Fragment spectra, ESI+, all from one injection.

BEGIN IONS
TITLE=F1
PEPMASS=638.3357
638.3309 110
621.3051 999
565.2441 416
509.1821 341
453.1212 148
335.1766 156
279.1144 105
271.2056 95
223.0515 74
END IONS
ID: Ion formula probably C33H54NO7P2+. tR 285 s.

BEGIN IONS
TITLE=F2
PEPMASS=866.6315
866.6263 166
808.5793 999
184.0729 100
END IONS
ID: Ion formula probably C42H92NO16+. This ion alone may not settle the call. tR 403 s.

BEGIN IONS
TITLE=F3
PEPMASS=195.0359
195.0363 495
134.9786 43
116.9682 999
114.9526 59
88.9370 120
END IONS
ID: Likely inorganic or metal-containing ion. (p = 0.80). tR 194 s.

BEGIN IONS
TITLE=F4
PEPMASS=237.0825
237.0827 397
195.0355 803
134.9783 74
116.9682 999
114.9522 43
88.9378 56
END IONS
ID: Probably not a sample metabolite as such: calcium adduct ion, CaC8H21O3S+. (p = 0.93). tR 665 s.

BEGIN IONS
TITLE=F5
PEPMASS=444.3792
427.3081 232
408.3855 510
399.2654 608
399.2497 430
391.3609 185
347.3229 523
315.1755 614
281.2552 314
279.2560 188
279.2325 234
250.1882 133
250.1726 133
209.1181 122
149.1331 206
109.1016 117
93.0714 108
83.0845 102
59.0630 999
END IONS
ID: Low-mass fragments fit 149.1331 C11H17+, 109.1016 C8H13+. tR 179 s.

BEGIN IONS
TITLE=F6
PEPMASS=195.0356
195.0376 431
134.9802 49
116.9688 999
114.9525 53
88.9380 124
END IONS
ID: Likely inorganic or metal-containing ion. (p = 0.80). tR 479 s.

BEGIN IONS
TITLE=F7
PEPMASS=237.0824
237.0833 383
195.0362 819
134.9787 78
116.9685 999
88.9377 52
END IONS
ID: Probably not a sample metabolite as such: calcium adduct ion, CaC8H21O3S+. (p = 0.93). tR 688 s.

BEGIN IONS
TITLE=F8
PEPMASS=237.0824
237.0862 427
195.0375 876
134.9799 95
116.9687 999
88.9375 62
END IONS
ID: Probably not a sample metabolite as such: calcium adduct ion, CaC8H21O3S+. (p = 0.93). tR 519 s.

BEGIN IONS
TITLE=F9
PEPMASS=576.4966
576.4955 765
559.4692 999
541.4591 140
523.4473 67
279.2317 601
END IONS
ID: Likely formula C36H62O4 ([M+NH4]+, ion C36H66NO4+). tR 247 s.

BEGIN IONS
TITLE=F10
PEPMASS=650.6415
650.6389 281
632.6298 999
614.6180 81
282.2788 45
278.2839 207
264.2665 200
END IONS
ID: Ion formula probably C42H84NO3+. This ion alone may not settle the call. tR 533 s.

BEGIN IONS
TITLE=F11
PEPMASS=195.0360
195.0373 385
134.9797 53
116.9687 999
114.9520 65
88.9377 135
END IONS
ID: Likely inorganic or metal-containing ion. (p = 0.80). tR 535 s.

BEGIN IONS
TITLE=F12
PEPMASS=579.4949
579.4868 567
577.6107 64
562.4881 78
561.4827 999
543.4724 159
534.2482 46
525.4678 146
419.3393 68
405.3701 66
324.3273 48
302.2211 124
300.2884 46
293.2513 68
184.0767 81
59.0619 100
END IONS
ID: Ion formula probably C36H67O5+. tR 219 s.

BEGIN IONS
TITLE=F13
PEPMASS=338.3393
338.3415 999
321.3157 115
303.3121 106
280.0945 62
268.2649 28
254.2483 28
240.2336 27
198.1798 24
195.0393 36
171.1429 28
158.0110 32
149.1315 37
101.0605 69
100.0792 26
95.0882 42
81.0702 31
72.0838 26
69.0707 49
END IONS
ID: A weak lead: FA 22:1 amide, C22H43NO, [M+H]+. tR 667 s.

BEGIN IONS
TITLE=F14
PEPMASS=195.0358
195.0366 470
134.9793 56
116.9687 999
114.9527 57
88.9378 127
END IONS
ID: Likely inorganic or metal-containing ion. (p = 0.80). tR 323 s.

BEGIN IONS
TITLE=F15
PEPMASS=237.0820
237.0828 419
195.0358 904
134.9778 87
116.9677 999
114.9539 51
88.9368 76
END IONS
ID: Probably not a sample metabolite as such: calcium adduct ion, CaC8H21O3S+. (p = 0.93). tR 479 s.

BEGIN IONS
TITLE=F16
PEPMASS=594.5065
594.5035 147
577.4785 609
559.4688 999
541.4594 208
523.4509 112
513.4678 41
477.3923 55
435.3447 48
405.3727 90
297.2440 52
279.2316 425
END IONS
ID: Ranked ion formulas (unconfirmed): C34H69NNaO5+, score 0.08. tR 215 s.

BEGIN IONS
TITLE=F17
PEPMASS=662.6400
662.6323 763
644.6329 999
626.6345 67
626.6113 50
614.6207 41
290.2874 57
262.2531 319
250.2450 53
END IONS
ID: Losses from the precursor: H2O to 644.6329. Ranked ion formulas (unconfirmed): C43H84NO3+, score 0.97. Top candidate: [M+H]+ of C43H83NO3. Under C43H84NO3+: assigned ions: 644.6329 C43H82NO2+, 614.6207 C42H80NO+, 262.2531 C18H32N+. tR 535 s.

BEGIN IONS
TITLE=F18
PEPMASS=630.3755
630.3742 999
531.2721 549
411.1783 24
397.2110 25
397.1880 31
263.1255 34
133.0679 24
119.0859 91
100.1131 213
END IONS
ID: Low-mass fragments fit 119.0859 C9H11+, 100.1131 C6H14N+. tR 188 s.

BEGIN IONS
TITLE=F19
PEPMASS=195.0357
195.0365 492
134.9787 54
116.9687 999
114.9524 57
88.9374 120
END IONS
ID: Likely inorganic or metal-containing ion. (p = 0.80). tR 468 s.

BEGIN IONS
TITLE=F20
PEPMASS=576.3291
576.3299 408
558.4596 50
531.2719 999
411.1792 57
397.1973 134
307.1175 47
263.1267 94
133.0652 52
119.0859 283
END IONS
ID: Low-mass fragments fit 119.0859 C9H11+. Ranked ion formulas (unconfirmed): C28H51NO9P+, score 0.14. tR 187 s.

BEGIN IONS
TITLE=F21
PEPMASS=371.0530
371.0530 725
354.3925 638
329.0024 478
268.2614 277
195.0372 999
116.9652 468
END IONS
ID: Likely siloxane background ion. A better scan would help confirm this. (p = 0.91). tR 195 s.

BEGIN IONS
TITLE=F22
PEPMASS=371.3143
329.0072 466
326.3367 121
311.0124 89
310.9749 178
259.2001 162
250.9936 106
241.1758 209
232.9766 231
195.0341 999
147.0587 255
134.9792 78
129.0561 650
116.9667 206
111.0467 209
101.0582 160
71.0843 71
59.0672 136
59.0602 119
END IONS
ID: Low-mass fragments fit 59.0602 C2H7N2+. tR 258 s.

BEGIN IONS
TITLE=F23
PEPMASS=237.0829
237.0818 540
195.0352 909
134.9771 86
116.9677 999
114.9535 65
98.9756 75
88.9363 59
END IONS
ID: Probably not a sample metabolite as such: calcium adduct ion, CaC8H21O3S+. (p = 0.93). tR 194 s.

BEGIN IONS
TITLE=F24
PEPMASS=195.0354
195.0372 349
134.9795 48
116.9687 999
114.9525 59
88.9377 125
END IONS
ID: Likely inorganic or metal-containing ion. (p = 0.80). tR 665 s.

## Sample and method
Species: Homo sapiens
Material: serum
Method: positive mode
Treatment: aromatase inhibitor therapy
Time: 3 months
Clinical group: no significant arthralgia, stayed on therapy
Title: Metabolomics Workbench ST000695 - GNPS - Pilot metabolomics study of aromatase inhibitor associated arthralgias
